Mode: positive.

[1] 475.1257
374.116  100
375.119  21
180.102  16
376.113  16
403.129  10
431.136  10 <C21H21ClN6NaO+>
207.092  8
124.076  8 <C7H10NO+>
336.054  8
202.085  8 <C10H13NNaO2+>
91.889  6
325.153  6
197.046  5
116.071  5 <C5H10NO2+>
317.115  5
349.086  5 <C19H14ClN4O+>
252.204  5
163.112  5 <C11H15O+>
What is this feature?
C22H21ClN6NaO3+; most likely C22H21ClN6O3 as [M+Na]+. No structure assigned. Likely class: Benzene and substituted derivatives. Estimated probability 0.74. RT = 208 s.
Possible structures for C22H21ClN6O3 [M+Na]+ (probability): CC(O)CCc1nc(Cl)c(C(=O)O)n1Cc1ccc(-c2ccccc2-c2nn[nH]n2)cc1 (in silico), p=0.11 | CCCCc1nc(Cl)c(OC(=O)O)n1Cc1ccc(-c2ccccc2-c2nn[nH]n2)cc1, p=0.06 | CCC(O)Cc1nc(Cl)c(C(=O)O)n1Cc1ccc(-c2ccccc2-c2nn[nH]n2)cc1 (in silico), p=0.05 | something else, p=0.78

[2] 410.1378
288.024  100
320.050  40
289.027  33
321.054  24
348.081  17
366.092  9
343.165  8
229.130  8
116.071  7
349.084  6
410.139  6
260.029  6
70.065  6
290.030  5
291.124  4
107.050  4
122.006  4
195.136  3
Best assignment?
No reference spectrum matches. No confident formula. Small ions: 116.071 C5H10NO2+, 70.065 C4H8N+. RT = 209 s

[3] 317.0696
271.063  100 <C15H12ClN2O+>
299.059  56 <C16H12ClN2O2+>
317.070  34 <C16H14ClN2O3+ (precursor)>
299.103  34
301.056  16
272.067  16
86.097  14
158.118  13
148.076  12 <C9H10NO+>
273.061  12
166.087  11
194.082  9 <C10H12NO3+>
300.063  7
301.184  7
91.889  7
132.102  6
180.021  6 <C9H7ClNO+>
163.148  5
Best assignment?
C16H14ClN2O3+; most likely C16H13ClN2O3 as [M+H]+. No structure assigned. Estimated probability 0.80. RT = 210 s

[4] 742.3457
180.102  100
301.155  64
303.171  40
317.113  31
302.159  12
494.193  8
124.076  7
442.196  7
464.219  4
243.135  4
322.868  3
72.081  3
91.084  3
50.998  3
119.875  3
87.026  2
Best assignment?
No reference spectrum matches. No confident formula. Small ions: 124.076 C7H10NO+. RT = 212 s

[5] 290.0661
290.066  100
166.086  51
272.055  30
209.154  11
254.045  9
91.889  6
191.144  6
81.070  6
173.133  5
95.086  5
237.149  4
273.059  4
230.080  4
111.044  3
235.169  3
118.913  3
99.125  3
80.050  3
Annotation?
Tentative composition C14H12NO6+. RT = 213 s

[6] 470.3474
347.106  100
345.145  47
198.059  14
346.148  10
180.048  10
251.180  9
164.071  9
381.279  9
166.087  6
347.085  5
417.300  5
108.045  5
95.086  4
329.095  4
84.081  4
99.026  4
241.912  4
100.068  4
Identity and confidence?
Tentative composition C26H48NO6+. Much of the strong signal is not assigned to this ion. RT = 216 s

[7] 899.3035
389.089  100
461.146  99
361.083  65
332.069  37
462.149  21
463.144  12
390.092  12
391.086  10
362.087  10
346.073  9
363.080  7
207.092  7
404.127  7
154.998  5 <C4H5ClN2NaO+>
343.073  5
433.140  4
781.881  4
477.035  4
Identity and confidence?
[2M+Na]+ of C22H23ClN6O2; a weak lead is CC(O)CCc1nc(Cl)c(CO)n1Cc1ccc(-c2ccccc2-c2nn[nH]n2)cc1 or something close to it. This ion alone may not settle the call. Estimated probability 0.52. RT = 219 s

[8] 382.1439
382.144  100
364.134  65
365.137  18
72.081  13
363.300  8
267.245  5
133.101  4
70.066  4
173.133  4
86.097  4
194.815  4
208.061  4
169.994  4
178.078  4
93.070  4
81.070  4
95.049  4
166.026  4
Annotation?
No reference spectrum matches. Ranked ion formulas (unconfirmed): C17H24N3O5S+ 0.68. Top candidate: [M+H]+ of C17H23N3O5S. Assuming C17H24N3O5S+: fragments: 364.134 C17H22N3O4S+, 208.061 C10H10NO4+, 173.133 C13H17+, 133.101 C10H13+, 95.049 C6H7O+, 93.070 C7H9+, 86.097 C5H12N+, 81.070 C6H9+, 72.081 C4H10N+, 70.066 C4H8N+. Precursor loses H2O to 364.134. RT = 222 s

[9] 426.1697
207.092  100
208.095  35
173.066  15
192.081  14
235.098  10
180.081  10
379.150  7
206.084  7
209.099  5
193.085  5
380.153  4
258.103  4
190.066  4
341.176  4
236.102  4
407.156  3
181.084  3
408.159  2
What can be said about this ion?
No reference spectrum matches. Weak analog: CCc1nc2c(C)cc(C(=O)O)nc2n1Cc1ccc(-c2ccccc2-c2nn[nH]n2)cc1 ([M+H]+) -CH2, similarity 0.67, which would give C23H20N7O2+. No confident formula. RT = 236 s

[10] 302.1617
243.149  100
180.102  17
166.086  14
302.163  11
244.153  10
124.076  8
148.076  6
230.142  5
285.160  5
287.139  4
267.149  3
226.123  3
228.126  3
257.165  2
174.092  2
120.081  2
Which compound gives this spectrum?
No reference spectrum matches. No confident formula. Small ions: 124.076 C7H10NO+. RT = 238 s

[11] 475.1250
231.050  100
395.053  54
374.116  32
277.027  24
263.012  13
403.128  12
475.126  12 <C22H21ClN6NaO3+ (precursor)>
81.070  12 <C6H9+>
245.069  11
145.050  10 <C4H11ClN2Na+>
113.024  10 <C5H5O3+>
95.086  9 <C7H11+>
322.037  9 <C15H10ClN3NaO2+>
185.045  8
396.057  8
211.148  8 <C16H19+>
431.137  8 <C21H21ClN6NaO+>
91.889  8
Identity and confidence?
[M+Na]+ of C22H21ClN6O3; a weak lead is CCCCc1nc(Cl)c(C(=O)O)n1Cc1ccc(-c2ccc(O)cc2-c2nn[nH]n2)cc1 or something close to it. This ion alone may not settle the call. Estimated probability 0.51. RT = 239 s

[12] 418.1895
165.091  100 <C10H13O2+>
245.048  71 <C10H13O5S+>
201.113  44 <C10H17O4+>
294.137  37 <C12H24NO5S+>
129.055  25 <C6H9O3+>
111.044  19 <C6H7O2+>
95.086  16 <C7H11+>
321.206  14 <C19H29O4+>
285.080  13 <C13H17O5S+>
123.117  12 <C9H15+>
147.066  11 <C6H11O4+>
166.095  11
246.052  11
401.218  10
107.086  9 <C8H11+>
151.112  9 <C10H15O+>
257.048  8 <C11H13O5S+>
383.151  8
What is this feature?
Tentative composition C19H32NO7S+. Estimated probability 0.56. RT = 240 s

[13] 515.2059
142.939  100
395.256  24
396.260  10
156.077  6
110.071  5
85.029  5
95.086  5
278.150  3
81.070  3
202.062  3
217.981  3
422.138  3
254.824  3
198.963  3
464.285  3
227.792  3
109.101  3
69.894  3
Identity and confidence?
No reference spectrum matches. No confident formula. Small ions: 156.077 C6H10N3O2+, 110.071 C5H8N3+. RT = 247 s

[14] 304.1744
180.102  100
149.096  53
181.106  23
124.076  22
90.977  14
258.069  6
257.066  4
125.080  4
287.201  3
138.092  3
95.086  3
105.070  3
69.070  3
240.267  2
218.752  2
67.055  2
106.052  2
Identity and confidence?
Tentative composition C17H23N2O3+. The selected precursor is its M+1 isotope peak. Estimated probability 0.70. RT = 251 s

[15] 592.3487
85.029  100 <C4H5O2+>
130.087  39 <C6H12NO2+>
144.102  37 <C7H14NO2+>
343.165  34
60.081  30 <C3H10N+>
91.054  20 <C7H7+>
493.313  18
344.168  18
95.086  16 <C7H11+>
84.081  16 <C5H10N+>
81.070  15 <C6H9+>
107.086  15 <C8H11+>
79.054  15 <C6H7+>
67.055  14 <C5H7+>
93.070  13 <C7H9+>
105.070  13 <C8H9+>
121.102  12 <C9H13+>
131.086  11 <C10H11+>
What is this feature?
Tentative composition C32H50NO9+. Estimated probability 0.57. RT = 254 s

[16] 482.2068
207.092  100 <C14H11N2+>
235.098  93 <C14H11N4+>
190.066  22 <C14H8N+>
180.081  22 <C13H10N+>
208.095  14
206.084  11 <C14H10N2+•>
236.102  10
203.059  9 <C8H12ClN2O2+>
437.149  6 <C22H22ClN6O2+>
178.078  5
153.070  3
192.069  2
191.069  2
Which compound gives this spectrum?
Tentative composition C24H29ClN7O2+. Estimated probability 0.61. RT = 257 s

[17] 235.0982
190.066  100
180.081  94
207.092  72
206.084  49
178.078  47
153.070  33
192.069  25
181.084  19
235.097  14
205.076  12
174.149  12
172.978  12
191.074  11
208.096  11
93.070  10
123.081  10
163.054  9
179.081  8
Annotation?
C14H11N4+; most likely C14H10N4 as [M+H]+. No structure assigned. RT = 258 s

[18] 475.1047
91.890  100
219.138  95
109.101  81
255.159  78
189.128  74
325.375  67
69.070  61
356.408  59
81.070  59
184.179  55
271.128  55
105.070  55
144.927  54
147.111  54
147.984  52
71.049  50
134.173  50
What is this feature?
Composition C22H21ClKN6O2+; not identified further. This ion alone may not settle the call. RT = 259 s

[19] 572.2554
158.081  100 <C7H12NO3+>
437.224  51
463.203  47
320.145  40
250.103  40 <C17H13FN+>
292.150  30 <C20H19FN+>
112.076  30 <C6H10NO+>
464.207  21
76.040  19 <C2H6NO2+>
306.130  13
290.135  12 <C20H17FN+>
438.206  11 <C29H28NO3+>
91.889  11
95.086  9 <C7H11+>
238.103  9 <C16H13FN+>
280.149  9 <C19H19FN+>
108.045  8 <C6H6NO+>
276.120  8 <C19H15FN+>
Which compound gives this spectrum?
Tentative composition C33H35FN3O5+. Likely class: Pyrroles. Estimated probability 0.57. RT = 260 s

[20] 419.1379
207.092  100 <C14H11N2+>
376.121  19
201.113  18
208.096  17
306.079  15 <C18H13ClN3+>
129.055  14
91.889  14
321.090  11 <C18H14ClN4+>
180.103  10
97.065  9 <C6H9O+>
147.066  9
111.044  8
294.138  7
401.220  7
268.087  6 <C18H10N3+>
391.132  6
71.050  6 <C4H7O+>
204.830  6
Which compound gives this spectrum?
Tentatively Losartan carboxylic acid, CCCCc1nc(Cl)c(C(=O)O)n1Cc1ccc(-c2ccccc2-c2nn[nH]n2)cc1 (C22H21ClN6O2, [M+H-H2O]+). Likely class: Benzene and substituted derivatives. Estimated probability 0.56. RT = 263 s.
Possible structures for C22H21ClN6O2 [M+H-H2O]+ (probability): Losartan carboxylic acid, CCCCc1nc(Cl)c(C(=O)O)n1Cc1ccc(-c2ccccc2-c2nn[nH]n2)cc1, p=0.56 | something else, p=0.44

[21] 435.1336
207.092  100 <C14H11N2+>
235.098  71 <C14H11N4+>
190.066  27 <C14H8N+>
180.081  27 <C13H10N+>
206.084  15 <C14H10N2+•>
208.096  10
178.078  8
153.070  7 <C12H9+>
201.043  5 <C8H10ClN2O2+>
236.102  4
192.069  4
203.059  3
156.077  2
179.086  2
140.050  2
Annotation?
C22H20ClN6O2+; most likely C22H19ClN6O2 as [M+H]+. No structure assigned. Estimated probability 0.81. RT = 266 s

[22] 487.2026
352.171  100
162.113  63 <C7H16NO3+>
250.103  49 <C17H13FN+>
310.124  42
353.175  23
378.150  19
355.264  12
395.843  9
133.102  9
487.204  9 <C29H28FN2O4+ (precursor)>
202.094  8
165.091  8 <C10H13O2+>
108.045  8 <C6H6NO+>
443.421  7
311.128  7
81.070  7 <C6H9+>
292.113  7
377.736  7
Which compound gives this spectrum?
C29H28FN2O4+; most likely C29H27FN2O4 as [M+H]+. No structure assigned. This scan alone may not settle the call. Estimated probability 0.88. RT = 269 s.
Possible structures for C29H27FN2O4 [M+H]+ (probability): CC(C)c1c(C(=O)Nc2ccc(O)cc2)c(-c2ccccc2)c(-c2ccc(F)cc2)n1CCC(=O)O (in silico), p=0.18 | something else, p=0.82

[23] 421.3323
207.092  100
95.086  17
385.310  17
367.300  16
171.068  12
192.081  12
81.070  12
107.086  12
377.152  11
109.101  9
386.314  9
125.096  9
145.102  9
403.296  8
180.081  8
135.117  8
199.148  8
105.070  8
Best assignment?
Tentative composition C26H45O4+. This scan alone may not settle the call. Much of the strong signal is not assigned to this ion. RT = 269 s

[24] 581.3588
120.045  100 <C7H6NO+>
209.093  27 <C10H13N2O3+>
309.258  15 <C23H33+>
355.263  9 <C24H35O2+>
191.082  8 <C10H11N2O2+>
145.102  6 <C11H13+>
121.048  6
337.254  5 <C24H33O+>
310.261  4
147.117  4 <C11H15+>
215.179  4
474.300  4
161.133  4
210.096  3
107.086  3
121.101  3
319.242  2
227.143  2
Identity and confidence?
Tentative composition C34H49N2O6+. Estimated probability 0.80. RT = 270 s

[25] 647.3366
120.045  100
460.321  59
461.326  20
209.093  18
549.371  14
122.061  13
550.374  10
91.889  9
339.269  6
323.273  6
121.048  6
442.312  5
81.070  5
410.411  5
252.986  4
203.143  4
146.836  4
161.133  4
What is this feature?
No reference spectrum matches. No confident formula. Small ions: 122.061 C7H8NO+, 81.070 C6H9+. RT = 278 s

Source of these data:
Organism or sample type: Homo sapiens
Instrument: Q Exactive
Preparation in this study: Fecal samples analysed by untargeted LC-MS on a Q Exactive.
This injection: clinical group: inflammatory bowel disease; material: feces
Study: IBD Stool Samples Metabolomics
Repository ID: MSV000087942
